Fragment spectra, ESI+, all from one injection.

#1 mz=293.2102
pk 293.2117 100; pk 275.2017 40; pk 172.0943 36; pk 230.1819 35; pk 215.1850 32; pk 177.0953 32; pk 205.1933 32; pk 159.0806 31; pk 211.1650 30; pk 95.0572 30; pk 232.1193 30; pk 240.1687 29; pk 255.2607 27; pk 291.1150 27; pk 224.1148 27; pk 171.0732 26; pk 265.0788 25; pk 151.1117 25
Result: Composition C18H29O3+; not identified further. A better scan would help confirm this. Much of the strong signal is not assigned to this ion. Retention time: 5.9 min.

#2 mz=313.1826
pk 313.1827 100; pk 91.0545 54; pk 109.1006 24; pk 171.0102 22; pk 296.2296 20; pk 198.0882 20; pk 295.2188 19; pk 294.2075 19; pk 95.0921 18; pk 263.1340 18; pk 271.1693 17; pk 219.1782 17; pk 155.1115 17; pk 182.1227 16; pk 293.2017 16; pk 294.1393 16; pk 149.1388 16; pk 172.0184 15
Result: By mass alone: 149.1388 C5H17N4O+, 109.1006 C8H13+, 91.0545 C7H7+. Possible markers: 91.0545 (benzyl or tropylium). Retention time: 6.0 min.

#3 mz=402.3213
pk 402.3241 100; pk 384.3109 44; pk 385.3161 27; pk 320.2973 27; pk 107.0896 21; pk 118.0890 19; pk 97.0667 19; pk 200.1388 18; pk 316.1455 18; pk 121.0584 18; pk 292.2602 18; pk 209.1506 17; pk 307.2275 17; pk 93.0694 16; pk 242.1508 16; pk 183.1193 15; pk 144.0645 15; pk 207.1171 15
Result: Best ion formula, uncertain: C22H44NO5+. Retention time: 5.9 min.

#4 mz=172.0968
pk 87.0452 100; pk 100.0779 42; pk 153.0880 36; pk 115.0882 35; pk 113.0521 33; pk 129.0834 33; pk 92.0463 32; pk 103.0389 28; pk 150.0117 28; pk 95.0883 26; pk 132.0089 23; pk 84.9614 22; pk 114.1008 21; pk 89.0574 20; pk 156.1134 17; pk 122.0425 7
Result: Best ion formula, uncertain: C8H14NO3+. Much of the strong signal is not assigned to this ion. Retention time: 6.0 min.

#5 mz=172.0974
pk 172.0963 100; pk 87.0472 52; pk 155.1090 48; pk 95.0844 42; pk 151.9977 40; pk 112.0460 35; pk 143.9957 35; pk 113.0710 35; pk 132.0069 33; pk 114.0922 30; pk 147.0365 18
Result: Best ion formula, uncertain: C8H14NO3+. A better scan would help confirm this. Retention time: 6.0 min.

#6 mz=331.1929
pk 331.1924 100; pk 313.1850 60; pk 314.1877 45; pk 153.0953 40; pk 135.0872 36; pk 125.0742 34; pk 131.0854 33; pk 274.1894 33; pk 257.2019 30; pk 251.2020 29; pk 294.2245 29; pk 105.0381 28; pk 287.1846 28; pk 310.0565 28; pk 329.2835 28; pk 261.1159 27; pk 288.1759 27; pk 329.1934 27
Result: Best ion formula, uncertain: C20H27O4+. A better scan would help confirm this. Much of the strong signal is not assigned to this ion. Retention time: 6.0 min.

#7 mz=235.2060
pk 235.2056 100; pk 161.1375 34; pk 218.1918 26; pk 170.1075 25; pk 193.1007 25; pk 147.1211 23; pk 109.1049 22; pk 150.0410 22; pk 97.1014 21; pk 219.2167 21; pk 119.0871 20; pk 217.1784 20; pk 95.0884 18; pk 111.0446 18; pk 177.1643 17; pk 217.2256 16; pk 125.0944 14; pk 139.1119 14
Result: Best ion formula, uncertain: C16H27O+. A better scan would help confirm this. Much of the strong signal is not assigned to this ion. Retention time: 6.0 min.

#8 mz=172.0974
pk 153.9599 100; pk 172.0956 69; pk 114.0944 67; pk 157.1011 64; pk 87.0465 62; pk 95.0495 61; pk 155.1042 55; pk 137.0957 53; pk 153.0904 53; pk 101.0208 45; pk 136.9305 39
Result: Best ion formula, uncertain: C8H14NO3+. A better scan would help confirm this. Much of the strong signal is not assigned to this ion. Retention time: 5.9 min.

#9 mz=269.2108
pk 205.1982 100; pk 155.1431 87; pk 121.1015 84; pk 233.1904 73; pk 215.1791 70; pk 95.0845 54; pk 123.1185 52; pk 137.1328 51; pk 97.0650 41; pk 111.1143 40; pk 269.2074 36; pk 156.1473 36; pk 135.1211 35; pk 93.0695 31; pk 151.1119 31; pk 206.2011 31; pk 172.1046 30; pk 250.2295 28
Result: Composition C16H29O3+; not identified further. Much of the strong signal is not assigned to this ion. Retention time: 6.2 min.

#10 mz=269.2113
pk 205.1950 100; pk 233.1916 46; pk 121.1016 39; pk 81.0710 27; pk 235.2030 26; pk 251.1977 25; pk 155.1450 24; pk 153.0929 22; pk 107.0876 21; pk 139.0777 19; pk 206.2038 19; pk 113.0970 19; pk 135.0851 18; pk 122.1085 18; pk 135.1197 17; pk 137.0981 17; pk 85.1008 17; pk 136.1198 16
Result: Composition C16H29O3+; not identified further. Much of the strong signal is not assigned to this ion. Retention time: 6.2 min.

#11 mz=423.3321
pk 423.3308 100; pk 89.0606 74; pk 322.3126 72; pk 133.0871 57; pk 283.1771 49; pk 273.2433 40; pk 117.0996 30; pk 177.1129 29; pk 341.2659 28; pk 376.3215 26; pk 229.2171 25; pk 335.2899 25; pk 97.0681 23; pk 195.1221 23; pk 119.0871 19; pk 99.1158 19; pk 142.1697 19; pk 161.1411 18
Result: Composition C22H47O7+; not identified further. A better scan would help confirm this. Retention time: 6.2 min.

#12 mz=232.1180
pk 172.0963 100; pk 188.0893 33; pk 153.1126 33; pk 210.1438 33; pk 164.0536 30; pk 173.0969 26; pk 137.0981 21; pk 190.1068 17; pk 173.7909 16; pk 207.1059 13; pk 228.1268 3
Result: Best ion formula, uncertain: C10H18NO5+. A better scan would help confirm this. Retention time: 6.1 min.

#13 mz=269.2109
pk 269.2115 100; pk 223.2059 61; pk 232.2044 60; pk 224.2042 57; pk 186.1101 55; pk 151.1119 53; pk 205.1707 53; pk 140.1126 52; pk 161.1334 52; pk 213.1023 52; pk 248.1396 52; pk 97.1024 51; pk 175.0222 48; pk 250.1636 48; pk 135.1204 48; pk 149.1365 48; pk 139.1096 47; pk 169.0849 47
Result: Composition C16H29O3+; not identified further. Much of the strong signal is not assigned to this ion. Retention time: 6.0 min.

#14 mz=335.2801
pk 335.2806 100 = precursor; pk 195.1236 68 = C8H19O5+; pk 89.0606 61; pk 133.0859 52; pk 177.1128 16; pk 85.1017 15 = C6H13+; pk 185.1928 13; pk 196.1262 12; pk 141.1658 12; pk 229.2175 11 = C14H29O2+; pk 151.0981 10; pk 178.1171 10; pk 91.0781 6; pk 107.0719 6; pk 99.1182 6; pk 134.0886 5; pk 139.1495 5; pk 97.1014 5 = C7H13+
Result: Tentatively 2-[2-[2-(2-decoxyethoxy)ethoxy]ethoxy]ethanol, CCCCCCCCCCOCCOCCOCCOCCO or a related isomer (C18H38O5, [M+H]+). Class: Organooxygen compounds. Estimated probability 0.53. Retention time: 6.2 min.
Possible structures for C18H38O5 [M+H]+ (probability): 2-[2-[2-(2-decoxyethoxy)ethoxy]ethoxy]ethanol, CCCCCCCCCCOCCOCCOCCOCCO, p=0.53 | 2-[2-[2-[2-(3-methylnonoxy)ethoxy]ethoxy]ethoxy]ethanol, CCCCCCC(C)CCOCCOCCOCCOCCO, p=0.06 | 2-[2-[2-[2-(2-methylnonoxy)ethoxy]ethoxy]ethoxy]ethanol, CCCCCCCC(C)COCCOCCOCCOCCO, p=0.03 | not listed, p=0.38

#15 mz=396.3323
pk 379.3046 100 = C20H43O6+ loss of NH3; pk 380.3087 44; pk 133.0888 29; pk 319.2825 23 = C18H39O4+ loss of C2H7NO2; pk 335.2765 14; pk 151.1013 13; pk 89.0581 13; pk 230.2280 11; pk 221.1391 10; pk 377.3109 9; pk 396.3372 9; pk 134.0969 9; pk 177.1098 9; pk 240.1558 9; pk 394.2431 9; pk 90.0625 8; pk 321.3170 8; pk 300.0849 8
Result: Composition C20H46NO6+; not identified further. A better scan would help confirm this. Estimated probability 0.96. Retention time: 6.2 min.

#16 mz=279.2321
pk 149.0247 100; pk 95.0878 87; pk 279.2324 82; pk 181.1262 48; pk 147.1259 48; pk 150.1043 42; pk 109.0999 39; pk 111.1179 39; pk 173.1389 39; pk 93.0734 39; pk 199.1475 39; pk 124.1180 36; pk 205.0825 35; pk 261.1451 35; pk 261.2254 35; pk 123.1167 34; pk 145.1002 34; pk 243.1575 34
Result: Best ion formula, uncertain: C18H31O2+. Much of the strong signal is not assigned to this ion. Retention time: 6.0 min.

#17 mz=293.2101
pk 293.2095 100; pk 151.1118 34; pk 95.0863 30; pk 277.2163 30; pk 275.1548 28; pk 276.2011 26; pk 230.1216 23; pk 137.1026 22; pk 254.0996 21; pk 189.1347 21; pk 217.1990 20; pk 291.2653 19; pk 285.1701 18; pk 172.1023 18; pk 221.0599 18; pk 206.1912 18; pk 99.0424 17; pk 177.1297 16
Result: Composition C18H29O3+; not identified further. A better scan would help confirm this. Much of the strong signal is not assigned to this ion. Retention time: 5.9 min.

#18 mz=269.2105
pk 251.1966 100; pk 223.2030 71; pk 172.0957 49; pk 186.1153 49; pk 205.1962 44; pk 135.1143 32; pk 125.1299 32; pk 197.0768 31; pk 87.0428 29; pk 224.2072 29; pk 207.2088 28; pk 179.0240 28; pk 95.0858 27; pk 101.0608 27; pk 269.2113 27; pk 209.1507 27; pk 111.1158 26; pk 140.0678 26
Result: Composition C16H29O3+; not identified further. A better scan would help confirm this. Much of the strong signal is not assigned to this ion. Retention time: 6.0 min.

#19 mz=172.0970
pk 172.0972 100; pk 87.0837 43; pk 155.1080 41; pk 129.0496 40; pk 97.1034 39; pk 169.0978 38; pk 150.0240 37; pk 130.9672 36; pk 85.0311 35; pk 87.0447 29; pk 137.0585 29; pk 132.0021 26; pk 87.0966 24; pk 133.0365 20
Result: Best ion formula, uncertain: C8H14NO3+. Much of the strong signal is not assigned to this ion. Retention time: 6.1 min.

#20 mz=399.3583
pk 296.2946 100 = C19H38NO+; pk 297.2985 21; pk 399.3575 20 = precursor; pk 397.2208 4; pk 384.3145 4; pk 357.1534 4; pk 124.0914 3; pk 397.2704 3; pk 388.6577 3; pk 380.3159 3; pk 364.3058 3; pk 358.2863 3; pk 137.1307 3; pk 108.0939 2; pk 268.1759 2; pk 381.2864 2; pk 233.1232 2; pk 288.0277 2
Result: [M+H]+ of C23H46N2O3; probably pendecamaine, CCCCCCCCCCCCCCCC(=O)NCCC[N+](C)(C)CC(=O)[O-] or a near isomer. A better scan would help confirm this. Estimated probability 0.71. Retention time: 6.0 min.
Possible structures for C23H46N2O3 [M+H]+ (probability): pendecamaine, CCCCCCCCCCCCCCCC(=O)NCCC[N+](C)(C)CC(=O)[O-], p=0.71 | not listed, p=0.29

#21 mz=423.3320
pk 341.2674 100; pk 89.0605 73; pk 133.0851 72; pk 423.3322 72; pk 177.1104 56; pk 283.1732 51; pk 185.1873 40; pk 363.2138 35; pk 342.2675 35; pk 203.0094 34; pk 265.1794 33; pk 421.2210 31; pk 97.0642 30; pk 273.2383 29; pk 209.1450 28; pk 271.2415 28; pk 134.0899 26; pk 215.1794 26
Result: Best ion formula, uncertain: C22H47O7+. Much of the strong signal is not assigned to this ion. Retention time: 6.2 min.

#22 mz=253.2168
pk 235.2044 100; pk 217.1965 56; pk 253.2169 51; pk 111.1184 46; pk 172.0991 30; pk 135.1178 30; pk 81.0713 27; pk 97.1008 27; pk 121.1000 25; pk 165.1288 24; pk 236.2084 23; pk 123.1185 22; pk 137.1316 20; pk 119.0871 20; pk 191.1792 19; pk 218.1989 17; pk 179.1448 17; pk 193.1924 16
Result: Composition C16H29O2+; not identified further. A better scan would help confirm this. Retention time: 6.0 min.

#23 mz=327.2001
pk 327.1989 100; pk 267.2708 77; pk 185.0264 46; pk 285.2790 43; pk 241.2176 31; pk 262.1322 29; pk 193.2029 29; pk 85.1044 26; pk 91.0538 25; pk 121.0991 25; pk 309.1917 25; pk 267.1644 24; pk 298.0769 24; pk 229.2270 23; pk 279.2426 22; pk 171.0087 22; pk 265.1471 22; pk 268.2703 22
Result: Best ion formula, uncertain: C18H31O3S+. A better scan would help confirm this. Much of the strong signal is not assigned to this ion. Retention time: 6.2 min.

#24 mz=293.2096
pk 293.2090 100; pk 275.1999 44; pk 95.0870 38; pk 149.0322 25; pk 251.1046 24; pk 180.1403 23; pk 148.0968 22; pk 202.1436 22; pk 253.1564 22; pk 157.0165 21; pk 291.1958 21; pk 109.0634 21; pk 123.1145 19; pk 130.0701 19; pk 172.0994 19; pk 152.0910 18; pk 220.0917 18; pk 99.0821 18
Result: Best ion formula, uncertain: C18H29O3+. A better scan would help confirm this. Much of the strong signal is not assigned to this ion. Retention time: 6.0 min.

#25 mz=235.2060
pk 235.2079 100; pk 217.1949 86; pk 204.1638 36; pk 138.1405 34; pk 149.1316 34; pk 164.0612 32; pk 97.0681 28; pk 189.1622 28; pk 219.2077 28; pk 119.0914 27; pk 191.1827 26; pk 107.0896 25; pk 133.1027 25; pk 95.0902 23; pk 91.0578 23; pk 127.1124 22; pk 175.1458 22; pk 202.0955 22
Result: Mass differences fit H2O to 217.1949, CH5N to 204.1638. By mass alone: 127.1124 C8H15O+. Retention time: 6.0 min.

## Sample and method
Organism or sample type: Homo sapiens
Instrument: maXis
Study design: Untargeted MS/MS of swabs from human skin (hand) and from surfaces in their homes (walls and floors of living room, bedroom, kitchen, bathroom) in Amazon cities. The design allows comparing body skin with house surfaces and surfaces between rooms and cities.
Preparation in this study: Swab samples extracted and analysed by LC-MS/MS on a maXis QTOF instrument; samples run in 96-well plates.
Material: skin of right hand
Title: Amazon skin and environmental samples
Tags: Amazon, skin, environment
Repository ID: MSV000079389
